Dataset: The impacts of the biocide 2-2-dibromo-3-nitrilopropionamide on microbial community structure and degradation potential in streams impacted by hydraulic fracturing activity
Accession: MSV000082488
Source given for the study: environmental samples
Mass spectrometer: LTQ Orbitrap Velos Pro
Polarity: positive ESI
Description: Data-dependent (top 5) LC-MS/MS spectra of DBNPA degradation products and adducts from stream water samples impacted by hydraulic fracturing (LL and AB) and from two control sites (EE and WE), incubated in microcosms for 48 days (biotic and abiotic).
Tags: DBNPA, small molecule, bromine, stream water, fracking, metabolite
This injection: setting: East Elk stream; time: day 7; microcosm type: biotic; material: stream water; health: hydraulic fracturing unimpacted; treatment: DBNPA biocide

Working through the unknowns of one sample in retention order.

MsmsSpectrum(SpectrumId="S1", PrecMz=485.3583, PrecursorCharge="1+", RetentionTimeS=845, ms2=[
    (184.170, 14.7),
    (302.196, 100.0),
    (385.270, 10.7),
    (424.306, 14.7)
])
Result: Peaks explained: 424.306 C24H42NO5+, 385.270 C20H37N2O5+, 302.196 C15H28NO5+, 184.170 C11H22NO+. Ion formula probably C26H49N2O6+. (p = 0.54).
Possible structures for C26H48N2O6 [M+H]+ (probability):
CC1(C)CC(OC(=O)CCC(=O)OC2CC(C)(C)N(CCO)C(C)(C)C2)CC(C)(C)N1CCO 0.09
CCON1C(C)(C)CC(OC(=O)CCC(=O)OC2CC(C)(C)N(OCC)C(C)(C)C2)CC1(C)C 0.09
CC(O)N1C(C)(C)CC(OC(=O)CCC(=O)OC2CC(C)(C)N(C(C)O)C(C)(C)C2)CC1(C)C 0.04
CC1(C)CC(O)CC(C)(C)N1CCOC(=O)CCC(=O)OCCN1C(C)(C)CC(O)CC1(C)C (in silico) 0.03
other 0.75

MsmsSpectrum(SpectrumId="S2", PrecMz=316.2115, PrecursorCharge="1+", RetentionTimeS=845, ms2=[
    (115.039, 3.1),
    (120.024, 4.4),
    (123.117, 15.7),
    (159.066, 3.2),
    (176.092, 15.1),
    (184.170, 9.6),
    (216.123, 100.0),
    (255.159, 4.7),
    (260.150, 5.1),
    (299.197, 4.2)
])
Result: Peaks explained: 216.123 C10H18NO4+, 184.170 C11H22NO+, 176.092 C7H14NO4+, 123.117 C9H15+. [M+H]+ of C16H29NO5; a weak lead is COC(=O)CCC(=O)OCCN1C(C)(C)CC(O)CC1(C)C or something close to it. (p = 0.52).
Possible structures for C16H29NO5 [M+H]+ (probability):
COC(=O)CCC(=O)OCCN1C(C)(C)CC(O)CC1(C)C 0.37
C=C(CC(=O)OC)OOCCN1C(C)(C)CC(O)CC1(C)C 0.06
COC(=O)CCC(=O)OCCN1C(C)(C)CCC(O)C1(C)C 0.03
other 0.54

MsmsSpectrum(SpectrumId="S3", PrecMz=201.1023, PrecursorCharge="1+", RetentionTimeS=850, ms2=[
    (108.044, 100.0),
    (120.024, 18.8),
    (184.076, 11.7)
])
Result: Likely formula C12H12N2O ([M+H]+, ion C12H13N2O+). Class: Benzene and substituted derivatives. A better scan would help confirm this. (p = 0.84).
Possible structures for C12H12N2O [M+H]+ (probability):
4,4`-Oxydianiline, Nc1ccc(Oc2ccc(N)cc2)cc1 0.17
2-(2-aminophenoxy)aniline, Nc1ccccc1Oc1ccccc1N 0.11
other 0.72

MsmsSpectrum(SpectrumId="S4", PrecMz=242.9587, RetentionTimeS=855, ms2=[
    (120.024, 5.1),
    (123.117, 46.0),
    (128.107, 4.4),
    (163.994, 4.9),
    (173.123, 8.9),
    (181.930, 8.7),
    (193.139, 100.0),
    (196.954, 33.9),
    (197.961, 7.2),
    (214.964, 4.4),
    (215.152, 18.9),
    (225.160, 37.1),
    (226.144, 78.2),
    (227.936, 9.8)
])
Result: Probably not a sample metabolite as such: iron adduct ion, FeC7H7O6+. (p = 0.52)

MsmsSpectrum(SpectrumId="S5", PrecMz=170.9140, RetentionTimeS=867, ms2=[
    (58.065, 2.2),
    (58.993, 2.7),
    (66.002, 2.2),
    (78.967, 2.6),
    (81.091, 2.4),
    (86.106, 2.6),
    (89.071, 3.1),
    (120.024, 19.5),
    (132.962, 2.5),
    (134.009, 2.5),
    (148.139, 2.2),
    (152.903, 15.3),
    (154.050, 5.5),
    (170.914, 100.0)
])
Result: Likely inorganic or metal-containing ion. A better scan would help confirm this. (p = 0.70)

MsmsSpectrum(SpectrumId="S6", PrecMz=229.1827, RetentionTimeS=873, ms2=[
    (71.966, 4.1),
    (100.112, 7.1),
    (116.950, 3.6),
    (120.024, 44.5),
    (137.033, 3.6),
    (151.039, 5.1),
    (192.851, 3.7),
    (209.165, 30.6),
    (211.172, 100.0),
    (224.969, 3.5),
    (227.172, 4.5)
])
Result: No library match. No formula scored well. Neutral losses: H2O to 211.172.

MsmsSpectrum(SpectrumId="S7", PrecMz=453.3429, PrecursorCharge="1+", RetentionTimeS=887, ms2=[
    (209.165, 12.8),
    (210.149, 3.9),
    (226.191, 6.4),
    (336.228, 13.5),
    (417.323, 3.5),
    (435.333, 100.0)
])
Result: [M+H]+ of C24H44N4O4; best candidate, uncertain: O=C1CCCCC(=O)NCCCCCCNC(=O)CCCCC(=O)NCCCCCCN1. Class: Lactams. (p = 0.64).
Possible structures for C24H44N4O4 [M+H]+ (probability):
O=C1CCCCC(=O)NCCCCCCNC(=O)CCCCC(=O)NCCCCCCN1 0.64
O=C1CCCCCNC(=O)CCCCCNC(=O)CCCCCNC(=O)CCCCCN1 0.08
other 0.28

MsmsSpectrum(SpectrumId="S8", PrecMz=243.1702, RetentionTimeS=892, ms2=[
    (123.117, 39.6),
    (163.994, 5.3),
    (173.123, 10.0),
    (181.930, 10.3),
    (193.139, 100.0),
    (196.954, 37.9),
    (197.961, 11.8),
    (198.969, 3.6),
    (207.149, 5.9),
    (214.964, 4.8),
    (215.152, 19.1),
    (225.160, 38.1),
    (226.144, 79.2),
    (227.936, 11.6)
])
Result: Likely formula C12H22N2O3 ([M+H]+, ion C12H23N2O3+). Some main peaks are unassigned, so the spectrum may be mixed.

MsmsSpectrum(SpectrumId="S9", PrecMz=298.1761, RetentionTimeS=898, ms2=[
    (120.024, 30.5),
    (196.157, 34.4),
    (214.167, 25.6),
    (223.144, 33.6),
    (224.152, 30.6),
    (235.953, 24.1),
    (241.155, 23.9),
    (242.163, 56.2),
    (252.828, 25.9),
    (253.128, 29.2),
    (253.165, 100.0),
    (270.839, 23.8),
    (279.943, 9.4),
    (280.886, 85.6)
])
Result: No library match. No formula scored well. Neutral losses: C2H5NO2 to 223.144.

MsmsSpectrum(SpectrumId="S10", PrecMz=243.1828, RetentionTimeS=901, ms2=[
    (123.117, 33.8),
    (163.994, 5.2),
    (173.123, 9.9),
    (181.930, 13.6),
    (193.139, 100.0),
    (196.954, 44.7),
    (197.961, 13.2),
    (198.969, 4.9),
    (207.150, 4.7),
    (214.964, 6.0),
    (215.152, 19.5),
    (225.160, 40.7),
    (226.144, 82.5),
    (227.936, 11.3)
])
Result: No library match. No formula scored well. Neutral losses: C2H4 to 215.152. Low-mass fragments fit 123.117 C9H15+.

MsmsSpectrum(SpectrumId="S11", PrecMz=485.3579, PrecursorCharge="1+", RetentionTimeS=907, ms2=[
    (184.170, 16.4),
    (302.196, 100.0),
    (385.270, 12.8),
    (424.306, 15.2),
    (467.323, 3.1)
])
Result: Ion formula probably C26H49N2O6+. (p = 0.54).
Possible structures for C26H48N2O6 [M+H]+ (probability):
CC1(C)CC(OC(=O)CCC(=O)OC2CC(C)(C)N(CCO)C(C)(C)C2)CC(C)(C)N1CCO 0.09
CCON1C(C)(C)CC(OC(=O)CCC(=O)OC2CC(C)(C)N(OCC)C(C)(C)C2)CC1(C)C 0.09
CC(O)N1C(C)(C)CC(OC(=O)CCC(=O)OC2CC(C)(C)N(C(C)O)C(C)(C)C2)CC1(C)C 0.04
CC1(C)CC(O)CC(C)(C)N1CCOC(=O)CCC(=O)OCCN1C(C)(C)CC(O)CC1(C)C (in silico) 0.03
other 0.75

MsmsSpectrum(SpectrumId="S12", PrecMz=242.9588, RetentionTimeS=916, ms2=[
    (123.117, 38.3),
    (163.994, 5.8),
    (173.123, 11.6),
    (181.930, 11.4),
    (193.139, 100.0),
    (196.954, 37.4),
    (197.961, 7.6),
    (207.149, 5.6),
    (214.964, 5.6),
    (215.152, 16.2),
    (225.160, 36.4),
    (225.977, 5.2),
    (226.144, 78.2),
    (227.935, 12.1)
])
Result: Probably not a sample metabolite as such: iron adduct ion, FeC7H7O6+. (p = 0.52)

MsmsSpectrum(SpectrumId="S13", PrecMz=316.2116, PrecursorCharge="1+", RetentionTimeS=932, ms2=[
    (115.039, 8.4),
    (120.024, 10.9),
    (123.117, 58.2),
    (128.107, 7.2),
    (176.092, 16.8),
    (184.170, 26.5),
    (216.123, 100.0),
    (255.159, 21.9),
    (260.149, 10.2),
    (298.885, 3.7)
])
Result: Main product ions: 260.149 C12H22NO5+, 255.159 C14H23O4+, 216.123 C10H18NO4+, 184.170 C11H22NO+, 176.092 C7H14NO4+, 123.117 C9H15+. Likely formula C16H29NO5 ([M+H]+, ion C16H30NO5+). Class: Fatty Acyls. (p = 0.79).
Possible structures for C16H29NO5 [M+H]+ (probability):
COC(=O)CCC(=O)OCCN1C(C)(C)CC(O)CC1(C)C 0.44
C=C(CC(=O)OC)OOCCN1C(C)(C)CC(O)CC1(C)C 0.12
COC(=O)CCC(=O)OCCN1C(C)(C)CCC(O)C1(C)C 0.04
other 0.40

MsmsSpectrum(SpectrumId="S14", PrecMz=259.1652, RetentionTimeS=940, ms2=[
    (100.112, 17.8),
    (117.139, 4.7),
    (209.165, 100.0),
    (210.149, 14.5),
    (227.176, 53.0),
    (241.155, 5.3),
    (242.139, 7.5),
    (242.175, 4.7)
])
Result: Likely formula C12H22N2O4 ([M+H]+, ion C12H23N2O4+).

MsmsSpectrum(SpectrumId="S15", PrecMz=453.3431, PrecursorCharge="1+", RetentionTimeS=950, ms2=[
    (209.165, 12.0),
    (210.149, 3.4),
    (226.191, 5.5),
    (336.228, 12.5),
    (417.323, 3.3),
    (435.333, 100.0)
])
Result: [M+H]+ of C24H44N4O4; best candidate, uncertain: O=C1CCCCC(=O)NCCCCCCNC(=O)CCCCC(=O)NCCCCCCN1. Class: Lactams. (p = 0.64).
Possible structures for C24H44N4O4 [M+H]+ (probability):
O=C1CCCCC(=O)NCCCCCCNC(=O)CCCCC(=O)NCCCCCCN1 0.64
O=C1CCCCCNC(=O)CCCCCNC(=O)CCCCCNC(=O)CCCCCN1 0.08
other 0.28

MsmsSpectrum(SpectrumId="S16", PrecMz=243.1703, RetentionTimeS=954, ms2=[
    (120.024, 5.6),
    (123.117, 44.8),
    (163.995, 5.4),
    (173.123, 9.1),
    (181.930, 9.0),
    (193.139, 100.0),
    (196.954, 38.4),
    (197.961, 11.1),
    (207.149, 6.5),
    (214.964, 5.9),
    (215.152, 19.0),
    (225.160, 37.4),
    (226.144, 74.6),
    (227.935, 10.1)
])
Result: Fragments: 226.144 C12H20NO3+, 123.117 C9H15+. Likely formula C12H22N2O3 ([M+H]+, ion C12H23N2O3+). (p = 0.87).
Possible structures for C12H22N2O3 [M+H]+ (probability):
NCCCCCCNC(=O)CC=CCC(=O)O (in silico) 0.13
other 0.87

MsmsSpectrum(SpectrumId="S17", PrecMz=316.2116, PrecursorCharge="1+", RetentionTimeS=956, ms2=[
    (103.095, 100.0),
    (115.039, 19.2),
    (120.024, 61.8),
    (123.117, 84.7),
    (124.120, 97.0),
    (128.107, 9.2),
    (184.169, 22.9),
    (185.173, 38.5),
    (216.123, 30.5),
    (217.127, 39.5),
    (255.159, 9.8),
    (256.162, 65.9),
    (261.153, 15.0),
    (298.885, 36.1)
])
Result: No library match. No formula scored well. Neutral losses: C5H8O4 to 184.169. Low-mass fragments fit 123.117 C9H15+, 115.039 C5H7O3+.

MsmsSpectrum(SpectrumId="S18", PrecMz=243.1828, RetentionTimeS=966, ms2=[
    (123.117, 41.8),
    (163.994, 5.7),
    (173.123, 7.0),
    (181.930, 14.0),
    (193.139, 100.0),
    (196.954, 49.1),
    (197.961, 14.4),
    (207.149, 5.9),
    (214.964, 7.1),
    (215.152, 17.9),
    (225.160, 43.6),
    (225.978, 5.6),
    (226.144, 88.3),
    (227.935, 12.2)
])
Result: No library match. No formula scored well. Neutral losses: C2H4 to 215.152. Low-mass fragments fit 123.117 C9H15+.

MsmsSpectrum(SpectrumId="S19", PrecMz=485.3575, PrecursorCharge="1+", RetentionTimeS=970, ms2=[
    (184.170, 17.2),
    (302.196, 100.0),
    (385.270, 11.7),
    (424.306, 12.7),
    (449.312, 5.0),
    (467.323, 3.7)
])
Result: Fragments: 424.306 C24H42NO5+, 385.270 C20H37N2O5+, 302.196 C15H28NO5+, 184.170 C11H22NO+. Ion formula probably C26H49N2O6+. (p = 0.54).
Possible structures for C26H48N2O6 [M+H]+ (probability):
CC1(C)CC(OC(=O)CCC(=O)OC2CC(C)(C)N(CCO)C(C)(C)C2)CC(C)(C)N1CCO 0.09
CCON1C(C)(C)CC(OC(=O)CCC(=O)OC2CC(C)(C)N(OCC)C(C)(C)C2)CC1(C)C 0.09
CC(O)N1C(C)(C)CC(OC(=O)CCC(=O)OC2CC(C)(C)N(C(C)O)C(C)(C)C2)CC1(C)C 0.04
CC1(C)CC(O)CC(C)(C)N1CCOC(=O)CCC(=O)OCCN1C(C)(C)CC(O)CC1(C)C (in silico) 0.03
other 0.75

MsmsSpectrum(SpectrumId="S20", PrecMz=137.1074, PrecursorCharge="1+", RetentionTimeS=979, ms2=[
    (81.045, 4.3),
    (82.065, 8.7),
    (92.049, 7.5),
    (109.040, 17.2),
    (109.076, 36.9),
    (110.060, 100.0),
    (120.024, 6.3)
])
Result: Ion formula probably C8H13N2+. This spectrum alone may not be enough to confirm it. Some main peaks are unassigned, so the spectrum may be mixed.

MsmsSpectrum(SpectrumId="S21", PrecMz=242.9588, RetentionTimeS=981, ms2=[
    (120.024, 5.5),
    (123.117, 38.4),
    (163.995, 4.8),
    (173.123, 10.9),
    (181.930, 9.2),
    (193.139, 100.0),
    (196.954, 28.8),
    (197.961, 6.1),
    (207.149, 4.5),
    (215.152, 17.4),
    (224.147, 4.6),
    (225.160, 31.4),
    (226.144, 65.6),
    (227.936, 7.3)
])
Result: Probably not a sample metabolite as such: iron adduct ion, FeC7H7O6+. (p = 0.52)

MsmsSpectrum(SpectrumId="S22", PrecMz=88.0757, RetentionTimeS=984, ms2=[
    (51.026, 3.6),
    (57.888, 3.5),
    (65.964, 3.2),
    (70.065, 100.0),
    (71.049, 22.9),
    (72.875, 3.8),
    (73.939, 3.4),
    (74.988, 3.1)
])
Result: Likely formula C4H9NO ([M+H]+, ion C4H10NO+). A better scan would help confirm this. (p = 0.83).
Possible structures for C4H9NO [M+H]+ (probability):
3-aminobut-3-en-2-ol, C=C(N)C(C)O 0.15
2-methylazetidin-2-ol, CC1(O)CCN1 0.13
3-methylazetidin-2-ol, CC1CNC1O 0.06
2-(1-Aziridinyl)ethanol, OCCN1CC1 0.03
other 0.63

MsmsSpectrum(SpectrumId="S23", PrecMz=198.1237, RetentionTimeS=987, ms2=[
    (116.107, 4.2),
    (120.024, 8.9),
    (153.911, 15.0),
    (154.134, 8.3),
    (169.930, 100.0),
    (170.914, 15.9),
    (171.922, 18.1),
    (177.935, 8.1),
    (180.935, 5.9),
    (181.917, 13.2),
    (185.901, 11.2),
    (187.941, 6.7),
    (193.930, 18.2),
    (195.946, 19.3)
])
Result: Ion formula probably C9H16N3O2+. Some main peaks are unassigned, so the spectrum may be mixed.

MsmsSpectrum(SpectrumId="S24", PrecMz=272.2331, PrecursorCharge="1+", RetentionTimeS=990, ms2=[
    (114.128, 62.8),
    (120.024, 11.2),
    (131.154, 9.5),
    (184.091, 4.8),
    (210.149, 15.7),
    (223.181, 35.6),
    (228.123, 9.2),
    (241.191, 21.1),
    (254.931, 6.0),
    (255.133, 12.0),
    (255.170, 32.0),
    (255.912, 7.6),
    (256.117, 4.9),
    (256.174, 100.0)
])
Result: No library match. No formula scored well. Neutral losses: CH5N to 241.191. Low-mass fragments fit 131.154 C7H19N2+, 114.128 C7H16N+.

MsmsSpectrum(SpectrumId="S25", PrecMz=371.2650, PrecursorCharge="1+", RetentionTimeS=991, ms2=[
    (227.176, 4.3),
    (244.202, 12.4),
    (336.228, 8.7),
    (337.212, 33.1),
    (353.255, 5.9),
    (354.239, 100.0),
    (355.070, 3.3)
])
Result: [M+H]+ of C18H34N4O4; a weak lead is N'-[6-[(6-amino-6-oxohexanoyl)amino]hexyl]hexanediamide, NC(=O)CCCCC(=O)NCCCCCCNC(=O)CCCCC(N)=O or something close to it. (p = 0.50).
Possible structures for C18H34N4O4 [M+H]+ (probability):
N'-[6-[(6-amino-6-oxohexanoyl)amino]hexyl]hexanediamide, NC(=O)CCCCC(=O)NCCCCCCNC(=O)CCCCC(N)=O 0.39
other 0.61

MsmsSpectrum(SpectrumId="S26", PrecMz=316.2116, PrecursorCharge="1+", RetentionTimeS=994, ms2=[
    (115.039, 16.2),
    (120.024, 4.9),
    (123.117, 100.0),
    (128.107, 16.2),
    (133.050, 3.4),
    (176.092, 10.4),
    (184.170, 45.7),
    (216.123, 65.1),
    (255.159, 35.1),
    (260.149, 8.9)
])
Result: Likely formula C16H29NO5 ([M+H]+, ion C16H30NO5+). Class: Fatty Acyls. (p = 0.81).
Possible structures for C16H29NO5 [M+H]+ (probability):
COC(=O)CCC(=O)OCCN1C(C)(C)CC(O)CC1(C)C 0.44
C=C(CC(=O)OC)OOCCN1C(C)(C)CC(O)CC1(C)C 0.12
COC(=O)CCC(=O)OCCN1C(C)(C)CCC(O)C1(C)C 0.04
other 0.40

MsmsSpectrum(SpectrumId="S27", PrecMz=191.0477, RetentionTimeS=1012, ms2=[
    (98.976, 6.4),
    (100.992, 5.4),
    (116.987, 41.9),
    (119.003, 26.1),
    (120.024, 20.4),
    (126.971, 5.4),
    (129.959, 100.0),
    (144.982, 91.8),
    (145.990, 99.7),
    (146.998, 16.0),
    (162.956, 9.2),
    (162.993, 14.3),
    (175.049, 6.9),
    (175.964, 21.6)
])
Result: Likely metal adduct ion. (p = 0.59)

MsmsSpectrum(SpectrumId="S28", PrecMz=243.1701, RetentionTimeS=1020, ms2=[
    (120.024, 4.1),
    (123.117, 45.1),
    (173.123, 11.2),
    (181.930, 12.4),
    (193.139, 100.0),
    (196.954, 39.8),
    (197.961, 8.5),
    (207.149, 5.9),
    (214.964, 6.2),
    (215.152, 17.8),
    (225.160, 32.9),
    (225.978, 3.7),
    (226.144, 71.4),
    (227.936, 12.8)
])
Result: Main product ions: 226.144 C12H20NO3+, 225.160 C12H21N2O2+, 207.149 C12H19N2O+, 123.117 C9H15+. Likely formula C12H22N2O3 ([M+H]+, ion C12H23N2O3+). Some main peaks are unassigned, so the spectrum may be mixed.

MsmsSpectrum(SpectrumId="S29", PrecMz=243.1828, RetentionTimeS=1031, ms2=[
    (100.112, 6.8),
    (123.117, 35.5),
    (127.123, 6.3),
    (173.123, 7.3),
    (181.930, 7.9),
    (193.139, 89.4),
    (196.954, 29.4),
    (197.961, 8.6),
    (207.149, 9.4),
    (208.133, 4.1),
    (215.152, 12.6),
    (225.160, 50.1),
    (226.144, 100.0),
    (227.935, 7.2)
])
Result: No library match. No formula scored well. Neutral losses: C2H4 to 215.152. Low-mass fragments fit 127.123 C7H15N2+, 123.117 C9H15+, 100.112 C6H14N+.
